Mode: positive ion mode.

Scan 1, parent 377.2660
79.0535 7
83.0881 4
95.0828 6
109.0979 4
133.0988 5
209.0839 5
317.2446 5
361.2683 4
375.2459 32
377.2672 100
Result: Likely formula C21H38O4 ([M+Na]+, ion C21H38NaO4+). It comes off at 353 s.

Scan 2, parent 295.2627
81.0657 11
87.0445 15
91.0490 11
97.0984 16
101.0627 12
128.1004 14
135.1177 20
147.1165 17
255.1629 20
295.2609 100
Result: Tentative composition C19H35O2+. It comes off at 339 s.

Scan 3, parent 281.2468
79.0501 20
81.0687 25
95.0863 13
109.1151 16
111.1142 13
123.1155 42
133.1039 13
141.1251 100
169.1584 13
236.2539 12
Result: Ion formula C18H33O2+; adduct and structure open. Some main peaks are unassigned, so the spectrum may be mixed. It comes off at 343 s.

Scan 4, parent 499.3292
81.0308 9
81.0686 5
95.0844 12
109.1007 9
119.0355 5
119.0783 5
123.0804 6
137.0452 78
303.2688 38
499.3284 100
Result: Low-mass fragments fit 123.0804 C8H11O+, 109.1007 C8H13+. It comes off at 349 s.

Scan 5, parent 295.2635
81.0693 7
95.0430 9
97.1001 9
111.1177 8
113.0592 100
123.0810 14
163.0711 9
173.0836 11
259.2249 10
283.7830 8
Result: Tentative composition C19H35O2+. (p = 0.75). It comes off at 358 s.
Assigned peaks: 81.0693 C6H9+; 97.1001 C7H13+ loss of C12H22O2; 113.0592 C6H9O2+ loss of C13H26; 123.0810 C8H11O+ loss of C11H24O
Possible structures for C19H34O2 [M+H]+ (probability): butan-2-yl (2E,4E)-3,7,11-trimethyldodeca-2,4-dienoate, CCC(C)OC(=O)C=C(C)C=CCC(C)CCCC(C)C: 0.13; 2-methylpropyl (2E,4E)-3,7,11-trimethyldodeca-2,4-dienoate, CC(C=CCC(C)CCCC(C)C)=CC(=O)OCC(C)C: 0.11; propan-2-yl 3,7,10,11-tetramethyldodeca-2,4-dienoate, CC(C=CCC(C)CCC(C)C(C)C)=CC(=O)OC(C)C: 0.06; propan-2-yl 3,7,12-trimethyltrideca-2,4-dienoate, CC(C=CCC(C)CCCCC(C)C)=CC(=O)OC(C)C: 0.06; [(2E)-3,7-dimethylocta-2,6-dienyl] nonanoate, CCCCCCCCC(=O)OCC=C(C)CCC=C(C)C: 0.04; other: 0.60

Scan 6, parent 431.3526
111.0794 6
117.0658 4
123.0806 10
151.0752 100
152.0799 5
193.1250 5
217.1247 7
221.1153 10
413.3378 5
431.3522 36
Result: Likely formula C28H46O3 ([M+H]+, ion C28H47O3+). (p = 0.81). It comes off at 352 s.
Assigned peaks: 111.0794 C7H11O+; 123.0806 C8H11O+; 151.0752 C9H11O2+; 221.1153 C13H17O3+; 413.3378 C28H45O2+ loss of H2O; 431.3522 C28H47O3+ (precursor)
Possible structures for C28H46O3 [M+H]+ (probability): Cc1c(O)cc2c(c1C)OC(C)(C(=O)CCC(C)CCCC(C)CCCC(C)C)CC2 (in silico): 0.08; Cc1c(O)cc2c(c1C)OC(C)(CCCC(C)CCCC(C)CCCC(C)C)CC2=O: 0.04; other: 0.88

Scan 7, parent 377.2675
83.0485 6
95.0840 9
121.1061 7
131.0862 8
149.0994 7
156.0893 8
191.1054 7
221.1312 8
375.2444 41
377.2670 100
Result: Ion formula C21H38NaO4+; adduct and structure open. This ion alone may not settle the call. It comes off at 359 s.

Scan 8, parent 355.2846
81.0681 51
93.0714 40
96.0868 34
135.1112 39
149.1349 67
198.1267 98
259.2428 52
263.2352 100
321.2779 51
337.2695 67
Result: Tentatively the lipid MG 18:2 (C21H38O4, [M+H]+). Some main peaks are unassigned, so the spectrum may be mixed. It comes off at 353 s.

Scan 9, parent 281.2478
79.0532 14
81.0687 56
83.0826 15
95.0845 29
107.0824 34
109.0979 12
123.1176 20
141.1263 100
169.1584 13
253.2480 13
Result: Ion formula C18H33O2+; adduct and structure open. This scan alone may not settle the call. (p = 0.98). It comes off at 341 s.
Assigned peaks: 79.0532 C6H7+; 81.0687 C6H9+; 95.0845 C7H11+ loss of C11H22O2; 141.1263 C9H17O+ loss of C9H16O; 169.1584 C11H21O+ loss of C7H12O

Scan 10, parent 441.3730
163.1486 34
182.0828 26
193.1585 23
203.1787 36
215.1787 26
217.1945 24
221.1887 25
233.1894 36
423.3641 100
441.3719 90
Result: Ion formula C30H49O2+; adduct and structure open. (p = 1.00). It comes off at 340 s.
Assigned peaks: 163.1486 C12H19+; 193.1585 C13H21O+; 203.1787 C15H23+; 215.1787 C16H23+; 217.1945 C16H25+; 221.1887 C15H25O+; 233.1894 C16H25O+; 441.3719 C30H49O2+ (precursor)

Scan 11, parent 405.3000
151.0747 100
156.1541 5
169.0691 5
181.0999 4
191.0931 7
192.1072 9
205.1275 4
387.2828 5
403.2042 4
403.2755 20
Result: Tentatively 11'-Carboxy-gamma-chromanol, Cc1c(O)cc2c(c1C)OC(C)(CCCC(C)CCCC(C)CCC(=O)O)CC2 or a related isomer (C25H40O4, [M+H]+). (p = 0.70). It comes off at 357 s.
Assigned peaks: 151.0747 C9H11O2+; 181.0999 C14H13+
Possible structures for C25H40O4 [M+H]+ (probability): 11'-Carboxy-gamma-chromanol, Cc1c(O)cc2c(c1C)OC(C)(CCCC(C)CCCC(C)CCC(=O)O)CC2: 0.70; other: 0.30

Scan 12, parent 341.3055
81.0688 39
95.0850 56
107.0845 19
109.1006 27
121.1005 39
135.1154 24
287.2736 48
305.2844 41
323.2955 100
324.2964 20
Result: Likely formula C21H40O3 ([M+H]+, ion C21H41O3+). (p = 0.98). It comes off at 343 s.
Assigned peaks: 81.0688 C6H9+; 95.0850 C7H11+; 107.0845 C8H11+; 109.1006 C8H13+; 121.1005 C9H13+; 135.1154 C10H15+; 287.2736 C21H35+ loss of 3 H2O; 305.2844 C21H37O+ loss of 2 H2O
Possible structures for C21H40O3 [M+H]+ (probability): henicosa-12,15-diene-1,2,4-triol, CCCCCC=CCC=CCCCCCCCC(O)CC(O)CO: 0.27; henicosa-12,15-diene-1,2,3-triol, CCCCCC=CCC=CCCCCCCCCC(O)C(O)CO: 0.05; other: 0.68

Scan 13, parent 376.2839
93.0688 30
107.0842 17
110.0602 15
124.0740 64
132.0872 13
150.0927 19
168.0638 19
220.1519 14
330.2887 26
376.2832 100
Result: Tentative composition C23H38NO3+. It comes off at 341 s.

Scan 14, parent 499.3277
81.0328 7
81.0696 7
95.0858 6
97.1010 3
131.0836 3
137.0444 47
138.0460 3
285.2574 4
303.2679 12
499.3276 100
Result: Low-mass fragments fit 97.1010 C7H13+, 95.0858 C7H11+, 81.0696 C6H9+. It comes off at 353 s.

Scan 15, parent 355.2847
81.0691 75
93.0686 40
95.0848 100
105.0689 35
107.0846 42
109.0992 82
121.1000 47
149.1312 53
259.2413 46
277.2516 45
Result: Likely formula C21H38O4 ([M+H]+, ion C21H39O4+). (p = 0.70). It comes off at 352 s.
Assigned peaks: 81.0691 C6H9+; 93.0686 C7H9+; 95.0848 C7H11+; 105.0689 C8H9+; 107.0846 C8H11+; 121.1000 C9H13+; 149.1312 C11H17+; 259.2413 C19H31+ loss of C2H8O4; 277.2516 C19H33O+ loss of C2H6O3
Possible structures for C21H38O4 [M+H]+ (probability): C=CCCCCCCCC(OC(C)=O)C1CC(O)C(CCCCC)O1: 0.07; C=CCCCCCCCC1OC(C(O)CCCCC)CC1OC(C)=O: 0.05; other: 0.88

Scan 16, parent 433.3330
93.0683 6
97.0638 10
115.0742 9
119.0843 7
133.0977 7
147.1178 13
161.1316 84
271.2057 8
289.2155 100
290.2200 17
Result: Likely Chlorogenin, CC1CCC2(OC1)OC1CC3C4CC(O)C5CC(O)CCC5(C)C4CCC3(C)C1C2C or a close isomer (C27H44O4, [M+H]+). (p = 0.83). It comes off at 335 s.
Assigned peaks: 93.0683 C7H9+; 97.0638 C6H9O+; 115.0742 C6H11O2+; 119.0843 C9H11+; 161.1316 C12H17+; 271.2057 C19H27O+ loss of C8H18O3; 289.2155 C19H29O2+ loss of C8H16O2
Possible structures for C27H44O4 [M+H]+ (probability): Gitogenin, CC1CCC2(OC1)OC1CC3C4CCC5CC(O)C(O)CC5(C)C4CCC3(C)C1C2C: 0.30; 5beta-spirostan-1beta,3alpha-diol, CC1CCC2(OC1)OC1CC3C4CCC5CC(O)CC(O)C5(C)C4CCC3(C)C1C2C: 0.09; Digalogenin, CC1CCC2(OC1)OC1C(O)C3C4CCC5CC(O)CCC5(C)C4CCC3(C)C1C2C: 0.08; CC1CCC2(OC1)OC1CC3C4CCC5C(O)C(O)CCC5(C)C4CCC3(C)C1C2C: 0.07; Chlorogenin, CC1CCC2(OC1)OC1CC3C4CC(O)C5CC(O)CCC5(C)C4CCC3(C)C1C2C: 0.06; other: 0.40

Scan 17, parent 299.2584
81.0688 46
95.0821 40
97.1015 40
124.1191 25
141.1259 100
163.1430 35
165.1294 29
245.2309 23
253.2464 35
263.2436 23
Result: Low-mass fragments fit 97.1015 C7H13+. It comes off at 343 s.

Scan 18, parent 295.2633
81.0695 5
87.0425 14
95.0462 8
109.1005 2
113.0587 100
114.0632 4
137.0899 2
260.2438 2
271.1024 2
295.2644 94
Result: Tentative formulas, best first: C19H35O2+ 0.69. Assuming C19H35O2+: assigned ions: 113.0587 C6H9O2+, 81.0695 C6H9+. It comes off at 356 s.

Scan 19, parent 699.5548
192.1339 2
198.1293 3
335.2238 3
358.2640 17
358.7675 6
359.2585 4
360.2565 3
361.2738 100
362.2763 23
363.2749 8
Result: Tentative composition C42H76NaO6+. (p = 0.58). It comes off at 356 s.
Assigned peaks: 361.2738 C23H37O3+; 363.2749 C19H39O6+

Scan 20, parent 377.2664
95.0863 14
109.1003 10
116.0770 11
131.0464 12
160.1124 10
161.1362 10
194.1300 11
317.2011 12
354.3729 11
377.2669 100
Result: Tentative composition C21H38NaO4+. This scan alone may not settle the call. It comes off at 357 s.

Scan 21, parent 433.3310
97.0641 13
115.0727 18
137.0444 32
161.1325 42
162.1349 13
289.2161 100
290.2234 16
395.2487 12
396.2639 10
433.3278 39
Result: Likely formula C27H44O4 ([M+H]+, ion C27H45O4+). (p = 0.90). It comes off at 336 s.
Assigned peaks: 97.0641 C6H9O+; 161.1325 C12H17+; 289.2161 C19H29O2+ loss of C8H16O2; 290.2234 C19H30O2+•; 433.3278 C27H45O4+ (precursor)
Possible structures for C27H44O4 [M+H]+ (probability): Gitogenin, CC1CCC2(OC1)OC1CC3C4CCC5CC(O)C(O)CC5(C)C4CCC3(C)C1C2C: 0.34; CC1CCC2(OC1)OC1CC3C4CC(O)C5CCC(O)CC5(C)C4CCC3(C)C1C2C: 0.05; CC1CCC2(OC1)OC1CC3C4CCC5C(O)C(O)CCC5(C)C4CCC3(C)C1C2C: 0.04; Chlorogenin, CC1CCC2(OC1)OC1CC3C4CC(O)C5CC(O)CCC5(C)C4CCC3(C)C1C2C: 0.04; Digalogenin, CC1CCC2(OC1)OC1C(O)C3C4CCC5CC(O)CCC5(C)C4CCC3(C)C1C2C: 0.04; other: 0.49

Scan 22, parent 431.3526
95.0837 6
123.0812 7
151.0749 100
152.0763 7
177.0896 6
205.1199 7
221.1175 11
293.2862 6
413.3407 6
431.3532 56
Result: Tentative composition C28H47O3+. This scan alone may not settle the call. (p = 0.88). It comes off at 351 s.
Assigned peaks: 151.0749 C9H11O2+; 177.0896 C11H13O2+; 221.1175 C13H17O3+; 413.3407 C28H45O2+ loss of H2O; 431.3532 C28H47O3+ (precursor)

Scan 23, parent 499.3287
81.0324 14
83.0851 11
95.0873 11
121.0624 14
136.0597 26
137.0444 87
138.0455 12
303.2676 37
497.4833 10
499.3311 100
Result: Low-mass fragments fit 83.0851 C6H11+. It comes off at 350 s.

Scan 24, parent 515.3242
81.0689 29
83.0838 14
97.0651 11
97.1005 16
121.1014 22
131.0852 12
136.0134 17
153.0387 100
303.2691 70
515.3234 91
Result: Low-mass fragments fit 131.0852 C10H11+, 121.1014 C9H13+, 97.1005 C7H13+, 97.0651 C6H9O+. It comes off at 349 s.

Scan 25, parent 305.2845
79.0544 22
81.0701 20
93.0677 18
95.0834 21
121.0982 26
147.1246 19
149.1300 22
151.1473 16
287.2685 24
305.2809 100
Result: Ion formula C21H37O+; adduct and structure open. It comes off at 344 s.

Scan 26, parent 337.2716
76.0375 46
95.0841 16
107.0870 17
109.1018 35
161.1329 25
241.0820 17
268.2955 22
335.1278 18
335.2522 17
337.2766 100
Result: Low-mass fragments fit 109.1018 C8H13+. It comes off at 335 s.

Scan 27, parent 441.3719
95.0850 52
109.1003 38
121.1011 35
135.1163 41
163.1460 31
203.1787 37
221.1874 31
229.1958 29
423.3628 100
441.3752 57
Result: Tentative formulas, best first: C30H49O2+ 0.94. Assuming C30H49O2+: main product ions: 423.3628 C30H47O+, 203.1787 C15H23+, 135.1163 C10H15+, 121.1011 C9H13+, 109.1003 C8H13+, 95.0850 C7H11+. It comes off at 338 s.

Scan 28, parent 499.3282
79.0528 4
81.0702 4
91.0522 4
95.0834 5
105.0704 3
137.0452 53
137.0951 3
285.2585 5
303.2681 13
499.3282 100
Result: Low-mass fragments fit 105.0704 C8H9+, 81.0702 C6H9+. It comes off at 354 s.

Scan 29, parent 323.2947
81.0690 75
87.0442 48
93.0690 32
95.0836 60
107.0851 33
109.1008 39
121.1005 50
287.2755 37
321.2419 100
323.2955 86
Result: Ion formula C21H39O2+; adduct and structure open. (p = 0.99). It comes off at 343 s.
Assigned peaks: 81.0690 C6H9+; 87.0442 C4H7O2+; 93.0690 C7H9+; 107.0851 C8H11+; 109.1008 C8H13+; 121.1005 C9H13+; 323.2955 C21H39O2+ (precursor)

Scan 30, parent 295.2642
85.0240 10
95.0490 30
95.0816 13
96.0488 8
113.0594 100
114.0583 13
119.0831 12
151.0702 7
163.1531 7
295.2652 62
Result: Tentative formulas, best first: C19H35O2+ 0.23. It comes off at 356 s.

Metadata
Species: Homo sapiens
Instrument: maXis
Run details: material: feces; method: reverse phase C18, ESI positive, maXis II; extract: methanol-water (1:1); clinical group: healthy
Title: twin study
Repository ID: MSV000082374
